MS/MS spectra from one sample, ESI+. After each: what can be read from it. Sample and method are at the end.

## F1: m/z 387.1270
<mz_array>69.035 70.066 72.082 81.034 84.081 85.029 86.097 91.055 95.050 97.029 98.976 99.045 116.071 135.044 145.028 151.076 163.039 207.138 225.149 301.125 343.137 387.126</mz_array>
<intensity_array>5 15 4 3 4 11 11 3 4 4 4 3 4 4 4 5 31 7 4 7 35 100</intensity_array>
By mass alone: 116.071 C5H10NO2+, 99.045 C5H7O2+, 97.029 C5H5O2+, 95.050 C6H7O+, 91.055 C7H7+, 86.097 C5H12N+, 85.029 C4H5O2+, 84.081 C5H10N+, 81.034 C5H5O+. Often a marker: 86.097 (leucine or isoleucine immonium); isomers are possible. CE 27.5.

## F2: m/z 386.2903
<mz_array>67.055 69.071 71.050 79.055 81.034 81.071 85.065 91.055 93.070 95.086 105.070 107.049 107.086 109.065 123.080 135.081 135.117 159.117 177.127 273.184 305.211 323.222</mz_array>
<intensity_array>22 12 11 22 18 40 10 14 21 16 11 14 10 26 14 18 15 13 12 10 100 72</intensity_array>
C21H40NO5+; most likely C21H36O5 as [M+NH4]+. No structure assigned. Confidence 0.89. CE 27.5.
Fragment ions: 67.055 C5H7+ | 69.071 C5H9+ | 71.050 C4H7O+ | 79.055 C6H7+ | 81.034 C5H5O+ | 81.071 C6H9+ | 85.065 C5H9O+ | 91.055 C7H7+ | 93.070 C7H9+ | 95.086 C7H11+ | 105.070 C8H9+ | 107.049 C7H7O+ | 107.086 C8H11+ | 109.065 C7H9O+ | 123.080 C8H11O+ | 135.081 C9H11O+ | 135.117 C10H15+ | 159.117 C12H15+ | 177.127 C12H17O+ | 305.211 C19H29O3+ loss of C2H11NO2 | 323.222 C19H31O4+ loss of C2H9NO

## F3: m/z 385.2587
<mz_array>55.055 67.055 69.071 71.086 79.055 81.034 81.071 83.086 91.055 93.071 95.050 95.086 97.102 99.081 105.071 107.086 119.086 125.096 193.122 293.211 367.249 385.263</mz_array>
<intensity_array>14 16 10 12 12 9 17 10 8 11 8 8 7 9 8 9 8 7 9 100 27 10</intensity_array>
A weak lead: MG 18:3;O2, C21H36O6, [M+H]+. Confidence 0.57. CE 27.5.
Fragment ions: 55.055 C4H7+ | 67.055 C5H7+ | 69.071 C5H9+ | 71.086 C5H11+ | 79.055 C6H7+ | 81.034 C5H5O+ | 81.071 C6H9+ | 83.086 C6H11+ | 91.055 C7H7+ | 93.071 C7H9+ | 95.050 C6H7O+ | 95.086 C7H11+ | 97.102 C7H13+ | 99.081 C6H11O+ | 105.071 C8H9+ | 107.086 C8H11+ | 119.086 C9H11+ | 125.096 C8H13O+ | 193.122 C12H17O2+ | 293.211 C18H29O3+ loss of C3H8O3 | 367.249 C21H35O5+ loss of H2O | 385.263 precursor

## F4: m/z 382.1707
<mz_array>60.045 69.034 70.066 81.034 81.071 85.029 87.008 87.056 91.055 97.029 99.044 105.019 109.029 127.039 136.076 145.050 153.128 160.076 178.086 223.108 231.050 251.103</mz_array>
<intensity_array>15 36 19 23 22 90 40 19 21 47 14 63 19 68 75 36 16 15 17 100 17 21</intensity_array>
Ion formula probably C15H28NO10+. Confidence 0.59. CE 27.5.
Fragment ions: 69.034 C4H5O+ | 81.034 C5H5O+ | 81.071 C6H9+ | 85.029 C4H5O2+ | 87.008 C3H3O3+ | 91.055 C7H7+ | 97.029 C5H5O2+ | 99.044 C5H7O2+ | 105.019 C3H5O4+ | 109.029 C6H5O2+ | 127.039 C6H7O3+ | 145.050 C6H9O4+ | 153.128 C10H17O+ | 160.076 C10H10NO+ | 178.086 C10H12NO2+

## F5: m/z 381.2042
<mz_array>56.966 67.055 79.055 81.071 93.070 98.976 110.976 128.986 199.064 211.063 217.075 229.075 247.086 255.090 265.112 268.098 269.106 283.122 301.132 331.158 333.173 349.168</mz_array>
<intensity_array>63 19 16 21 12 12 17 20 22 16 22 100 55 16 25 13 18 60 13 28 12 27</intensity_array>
Reads as metal adduct ion. Confidence 0.50. CE 27.5.

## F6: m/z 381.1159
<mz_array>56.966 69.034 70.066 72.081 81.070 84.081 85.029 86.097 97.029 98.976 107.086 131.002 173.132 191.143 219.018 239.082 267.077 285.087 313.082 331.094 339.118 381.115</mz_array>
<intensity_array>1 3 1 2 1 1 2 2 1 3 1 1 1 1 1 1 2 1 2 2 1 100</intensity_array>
By mass alone: 107.086 C8H11+, 97.029 C5H5O2+, 86.097 C5H12N+, 85.029 C4H5O2+, 84.081 C5H10N+, 81.070 C6H9+, 72.081 C4H10N+, 70.066 C4H8N+. Often a marker: 86.097 (leucine or isoleucine immonium), 84.081 (lysine or pipecolate immonium), 70.066 (proline immonium); isomers are possible. CE 27.5.

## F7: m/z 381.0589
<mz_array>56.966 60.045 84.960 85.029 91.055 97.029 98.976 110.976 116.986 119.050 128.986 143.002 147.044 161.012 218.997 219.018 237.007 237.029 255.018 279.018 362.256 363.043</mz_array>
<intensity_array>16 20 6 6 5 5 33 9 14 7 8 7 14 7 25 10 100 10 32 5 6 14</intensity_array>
By mass alone: 91.055 C7H7+, 85.029 C4H5O2+. CE 27.5.

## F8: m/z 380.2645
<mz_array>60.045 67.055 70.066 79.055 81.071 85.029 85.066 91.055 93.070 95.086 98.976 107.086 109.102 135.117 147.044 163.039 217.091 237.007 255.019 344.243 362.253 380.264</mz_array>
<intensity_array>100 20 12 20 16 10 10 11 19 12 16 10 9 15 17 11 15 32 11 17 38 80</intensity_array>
Losses from the precursor: 2 H2O to 344.243. By mass alone: 135.117 C10H15+, 109.102 C8H13+, 107.086 C8H11+, 95.086 C7H11+, 93.070 C7H9+, 91.055 C7H7+, 85.066 C5H9O+, 85.029 C4H5O2+, 81.071 C6H9+, 79.055 C6H7+. CE 27.5.

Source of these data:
Study organism: Calystegia hederacea
Mass spectrometer: Q Exactive
Data set: Reference metabolome of Calystegia hederacea, several tissues, redundant spectra removed
